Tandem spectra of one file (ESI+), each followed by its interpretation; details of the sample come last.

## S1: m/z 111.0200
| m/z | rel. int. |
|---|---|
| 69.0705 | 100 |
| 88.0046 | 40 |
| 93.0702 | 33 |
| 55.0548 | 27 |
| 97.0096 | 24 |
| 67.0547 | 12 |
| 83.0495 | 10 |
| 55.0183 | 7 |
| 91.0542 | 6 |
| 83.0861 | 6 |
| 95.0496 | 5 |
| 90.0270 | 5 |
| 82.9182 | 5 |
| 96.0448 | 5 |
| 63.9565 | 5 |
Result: Fragments with one fitting formula: 55.0183 C3H3O+. Observed at 8.8 min.

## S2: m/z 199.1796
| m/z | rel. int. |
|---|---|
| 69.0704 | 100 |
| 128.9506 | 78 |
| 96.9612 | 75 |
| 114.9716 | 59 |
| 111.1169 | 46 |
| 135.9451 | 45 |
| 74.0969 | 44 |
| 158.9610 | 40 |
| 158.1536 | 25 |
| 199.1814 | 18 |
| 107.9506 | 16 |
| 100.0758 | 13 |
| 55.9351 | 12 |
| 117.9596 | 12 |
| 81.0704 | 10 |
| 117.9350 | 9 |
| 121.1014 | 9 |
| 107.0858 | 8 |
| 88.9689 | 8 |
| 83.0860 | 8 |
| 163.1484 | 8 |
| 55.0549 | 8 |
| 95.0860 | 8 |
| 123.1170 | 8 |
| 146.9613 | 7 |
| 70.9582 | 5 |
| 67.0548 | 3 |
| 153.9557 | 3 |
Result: Tentative composition C11H23N2O+. Another ion of the same compound would help confirm this. Much of the strong signal is not assigned to this ion. Observed at 8.8 min.

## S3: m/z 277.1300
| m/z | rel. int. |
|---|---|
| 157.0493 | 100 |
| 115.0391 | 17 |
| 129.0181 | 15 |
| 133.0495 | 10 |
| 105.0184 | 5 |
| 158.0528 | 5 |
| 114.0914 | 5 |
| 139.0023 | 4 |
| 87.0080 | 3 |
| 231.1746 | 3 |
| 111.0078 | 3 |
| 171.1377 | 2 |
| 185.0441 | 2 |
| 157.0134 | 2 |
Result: Fragments with one fitting formula: 115.0391 C5H7O3+, 105.0184 C3H5O4+. Observed at 8.7 min.

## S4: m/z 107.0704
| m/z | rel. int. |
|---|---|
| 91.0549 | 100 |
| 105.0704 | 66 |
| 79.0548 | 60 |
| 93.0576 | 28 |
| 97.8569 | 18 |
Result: Composition C4H11O3+; not identified further. A better scan would help confirm this. Much of the strong signal is not assigned to this ion. Observed at 8.7 min.

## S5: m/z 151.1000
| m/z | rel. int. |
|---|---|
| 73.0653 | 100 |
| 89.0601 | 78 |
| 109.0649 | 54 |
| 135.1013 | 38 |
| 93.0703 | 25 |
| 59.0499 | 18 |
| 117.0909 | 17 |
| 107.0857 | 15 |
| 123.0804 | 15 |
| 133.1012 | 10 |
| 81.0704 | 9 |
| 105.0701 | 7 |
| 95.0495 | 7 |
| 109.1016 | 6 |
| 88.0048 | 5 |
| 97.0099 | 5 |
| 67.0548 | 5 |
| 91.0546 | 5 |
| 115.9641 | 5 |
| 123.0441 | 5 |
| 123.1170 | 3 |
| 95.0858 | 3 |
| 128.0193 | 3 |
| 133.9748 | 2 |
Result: Fragments with one fitting formula: 123.0804 C8H11O+, 109.1016 C8H13+, 109.0649 C7H9O+, 107.0857 C8H11+, 105.0701 C8H9+, 95.0495 C6H7O+, 93.0703 C7H9+, 81.0704 C6H9+. Observed at 8.7 min.

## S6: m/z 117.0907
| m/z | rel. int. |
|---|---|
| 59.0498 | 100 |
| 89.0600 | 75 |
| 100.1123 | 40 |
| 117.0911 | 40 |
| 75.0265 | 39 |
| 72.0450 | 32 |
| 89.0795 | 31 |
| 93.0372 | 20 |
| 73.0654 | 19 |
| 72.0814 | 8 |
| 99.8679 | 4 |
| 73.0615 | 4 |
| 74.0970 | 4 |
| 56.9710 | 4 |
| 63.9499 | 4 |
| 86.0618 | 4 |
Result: Tentative composition C6H13O2+. Possibly formed in the source. Confidence 0.76. Observed at 8.7 min.
Peak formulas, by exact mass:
- m/z 59.0498 C3H7O+ loss of C3H6O
- m/z 73.0654 C4H9O+ loss of C2H4O
- m/z 89.0600 C4H9O2+ loss of C2H4
- m/z 117.0911 precursor

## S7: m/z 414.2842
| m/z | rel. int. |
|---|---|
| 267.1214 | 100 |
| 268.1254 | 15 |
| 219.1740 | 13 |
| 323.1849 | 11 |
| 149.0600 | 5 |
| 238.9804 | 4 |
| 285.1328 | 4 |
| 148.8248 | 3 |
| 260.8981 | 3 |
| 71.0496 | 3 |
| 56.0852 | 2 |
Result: Composition C22H40NO6+; not identified further. Much of the strong signal is not assigned to this ion. Observed at 8.9 min.

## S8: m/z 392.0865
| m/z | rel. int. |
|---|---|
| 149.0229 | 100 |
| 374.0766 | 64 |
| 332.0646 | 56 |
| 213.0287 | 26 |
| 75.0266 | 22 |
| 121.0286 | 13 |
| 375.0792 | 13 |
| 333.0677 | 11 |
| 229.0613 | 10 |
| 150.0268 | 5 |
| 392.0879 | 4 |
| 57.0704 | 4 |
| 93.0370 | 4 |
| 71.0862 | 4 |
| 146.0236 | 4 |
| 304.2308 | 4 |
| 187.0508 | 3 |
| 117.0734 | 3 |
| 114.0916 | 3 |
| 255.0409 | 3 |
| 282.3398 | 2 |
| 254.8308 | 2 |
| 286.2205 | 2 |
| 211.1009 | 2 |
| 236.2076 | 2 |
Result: Neutral losses: H2O to 374.0766. Formula candidates: C20H14N3O6+ (score 0.74, explains 73%); C18H16F2N3O3S+ (score 0.10, explains 85%). If right, neutral C20H13N3O6, [M+H]+. Under C20H14N3O6+: fragment formulas: 374.0766 C20H12N3O5+, 332.0646 C18H10N3O4+, 229.0613 C12H9N2O3+, 149.0229 C8H5O3+, 121.0286 C7H5O2+. Observed at 8.7 min.

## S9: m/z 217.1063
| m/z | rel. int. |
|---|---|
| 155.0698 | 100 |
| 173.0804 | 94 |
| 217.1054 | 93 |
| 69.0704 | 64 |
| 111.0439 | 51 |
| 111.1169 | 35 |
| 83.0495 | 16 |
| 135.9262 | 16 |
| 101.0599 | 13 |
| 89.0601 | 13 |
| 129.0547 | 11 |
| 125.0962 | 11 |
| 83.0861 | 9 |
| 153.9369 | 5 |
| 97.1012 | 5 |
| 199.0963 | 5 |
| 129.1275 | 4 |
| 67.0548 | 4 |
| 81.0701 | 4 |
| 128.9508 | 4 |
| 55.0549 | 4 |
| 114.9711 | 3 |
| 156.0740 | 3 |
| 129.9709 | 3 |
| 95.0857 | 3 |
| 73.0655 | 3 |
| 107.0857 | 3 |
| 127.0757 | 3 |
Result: Likely formula C10H16O5 ([M+H]+, ion C10H17O5+). Confidence 0.80. Observed at 8.8 min.
Peak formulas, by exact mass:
- m/z 67.0548 C5H7+
- m/z 69.0704 C5H9+
- m/z 83.0495 C5H7O+
- m/z 83.0861 C6H11+
- m/z 89.0601 C4H9O2+
- m/z 97.1012 C7H13+
- m/z 101.0599 C5H9O2+
- m/z 111.0439 C6H7O2+
- m/z 111.1169 C8H15+
- m/z 125.0962 C8H13O+ loss of C2H4O4
- m/z 129.0547 C6H9O3+ loss of C4H8O2
- m/z 129.1275 C8H17O+ loss of C2O4
- m/z 155.0698 C8H11O3+ loss of C2H6O2
- m/z 173.0804 C8H13O4+ loss of C2H4O
- m/z 199.0963 C10H15O4+ loss of H2O
- m/z 217.1054 precursor
Candidates, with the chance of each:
- 0.12 Lactone G (AA-DEG), O=C1CCCCC(=O)OCCOCCO1 as [M+H]+
- 0.05 bis(2-hydroxyethyl) hexanedioate, O=C(CCCCC(=O)OCCO)OCCO as [M+H-H2O]+
- 0.04 6-[2-(2-hydroxyethoxy)ethoxy]-6-oxohexanoic acid, O=C(O)CCCCC(=O)OCCOCCO as [M+H-H2O]+
- 0.79 something else

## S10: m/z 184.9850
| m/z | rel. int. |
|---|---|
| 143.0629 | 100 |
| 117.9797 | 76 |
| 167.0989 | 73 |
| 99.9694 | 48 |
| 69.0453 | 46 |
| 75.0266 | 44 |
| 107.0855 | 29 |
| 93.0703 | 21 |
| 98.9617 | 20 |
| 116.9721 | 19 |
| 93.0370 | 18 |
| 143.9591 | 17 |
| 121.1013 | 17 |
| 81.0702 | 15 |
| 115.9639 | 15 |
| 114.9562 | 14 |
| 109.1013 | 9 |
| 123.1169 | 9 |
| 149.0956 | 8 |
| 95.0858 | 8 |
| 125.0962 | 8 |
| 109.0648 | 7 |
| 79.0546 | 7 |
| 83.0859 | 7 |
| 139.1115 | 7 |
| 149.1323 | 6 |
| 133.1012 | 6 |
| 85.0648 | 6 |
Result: Not annotated. Observed at 8.8 min.

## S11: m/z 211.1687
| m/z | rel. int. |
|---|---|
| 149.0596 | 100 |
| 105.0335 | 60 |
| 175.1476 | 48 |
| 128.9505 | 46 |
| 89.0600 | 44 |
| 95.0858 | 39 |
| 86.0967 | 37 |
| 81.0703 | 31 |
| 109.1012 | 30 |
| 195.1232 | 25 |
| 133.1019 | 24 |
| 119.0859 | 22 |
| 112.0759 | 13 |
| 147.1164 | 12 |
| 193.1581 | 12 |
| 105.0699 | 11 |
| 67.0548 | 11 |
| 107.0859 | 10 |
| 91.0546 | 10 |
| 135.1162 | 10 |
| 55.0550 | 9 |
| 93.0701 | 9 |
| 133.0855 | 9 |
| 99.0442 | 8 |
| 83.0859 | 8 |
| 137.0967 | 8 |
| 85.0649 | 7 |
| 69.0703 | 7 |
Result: Neutral losses: H2O to 193.1581, 2 H2O to 175.1476. Fragments with one fitting formula: 137.0967 C9H13O+, 135.1162 C10H15+, 109.1012 C8H13+, 107.0859 C8H11+, 99.0442 C5H7O2+, 95.0858 C7H11+, 93.0701 C7H9+, 89.0600 C4H9O2+, 85.0649 C5H9O+, 83.0859 C6H11+, 81.0703 C6H9+, 69.0703 C5H9+, 67.0548 C5H7+, 55.0550 C4H7+. Often a marker: 89.0600 (polyethylene glycol unit); isomers are possible. Observed at 8.6 min.

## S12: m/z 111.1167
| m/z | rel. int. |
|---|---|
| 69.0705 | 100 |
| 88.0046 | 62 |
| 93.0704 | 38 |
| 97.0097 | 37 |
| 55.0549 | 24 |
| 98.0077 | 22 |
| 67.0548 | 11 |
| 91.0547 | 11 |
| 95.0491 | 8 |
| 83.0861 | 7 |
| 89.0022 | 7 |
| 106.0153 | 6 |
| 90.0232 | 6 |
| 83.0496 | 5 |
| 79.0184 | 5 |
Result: Composition C8H15+; not identified further. Possibly formed in the source. Observed at 8.7 min.

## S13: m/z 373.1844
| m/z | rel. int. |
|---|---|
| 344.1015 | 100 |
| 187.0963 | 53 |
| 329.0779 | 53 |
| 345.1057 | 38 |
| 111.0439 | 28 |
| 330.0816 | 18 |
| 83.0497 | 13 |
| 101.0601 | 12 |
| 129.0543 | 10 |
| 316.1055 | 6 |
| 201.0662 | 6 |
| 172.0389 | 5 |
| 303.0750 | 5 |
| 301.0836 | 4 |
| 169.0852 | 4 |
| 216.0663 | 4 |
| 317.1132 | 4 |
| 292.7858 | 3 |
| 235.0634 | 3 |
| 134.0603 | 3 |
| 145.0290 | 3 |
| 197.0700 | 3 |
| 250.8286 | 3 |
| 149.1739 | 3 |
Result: Composition C18H29O8+; not identified further. A better scan would help confirm this. Much of the strong signal is not assigned to this ion. Observed at 8.9 min.

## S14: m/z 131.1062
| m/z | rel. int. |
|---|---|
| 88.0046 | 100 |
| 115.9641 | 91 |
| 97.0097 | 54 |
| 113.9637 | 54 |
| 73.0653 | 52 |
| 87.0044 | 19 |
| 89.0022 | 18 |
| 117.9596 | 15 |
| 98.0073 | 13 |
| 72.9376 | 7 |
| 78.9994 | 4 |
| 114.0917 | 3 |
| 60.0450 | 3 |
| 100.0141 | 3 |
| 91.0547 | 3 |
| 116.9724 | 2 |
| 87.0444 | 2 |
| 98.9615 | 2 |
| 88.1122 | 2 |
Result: Likely formula C7H14O2 ([M+H]+, ion C7H15O2+). Much of the strong signal is not assigned to this ion. Observed at 8.7 min.

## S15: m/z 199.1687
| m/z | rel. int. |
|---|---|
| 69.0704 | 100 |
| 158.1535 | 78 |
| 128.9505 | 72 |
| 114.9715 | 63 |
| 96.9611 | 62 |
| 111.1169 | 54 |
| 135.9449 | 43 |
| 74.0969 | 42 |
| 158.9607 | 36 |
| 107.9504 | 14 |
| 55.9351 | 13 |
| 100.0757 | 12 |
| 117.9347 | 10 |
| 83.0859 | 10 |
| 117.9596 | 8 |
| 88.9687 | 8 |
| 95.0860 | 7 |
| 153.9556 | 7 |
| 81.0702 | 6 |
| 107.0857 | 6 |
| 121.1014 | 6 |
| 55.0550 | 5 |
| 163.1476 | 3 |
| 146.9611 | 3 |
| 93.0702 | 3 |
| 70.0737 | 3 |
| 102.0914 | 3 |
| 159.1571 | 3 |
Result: Likely formula C12H22O2 ([M+H]+, ion C12H23O2+). Much of the strong signal is not assigned to this ion. Observed at 8.7 min.

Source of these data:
Listed for the study as a whole: Bacteria, Fungi
Acquired on: Q Exactive Plus
Sample: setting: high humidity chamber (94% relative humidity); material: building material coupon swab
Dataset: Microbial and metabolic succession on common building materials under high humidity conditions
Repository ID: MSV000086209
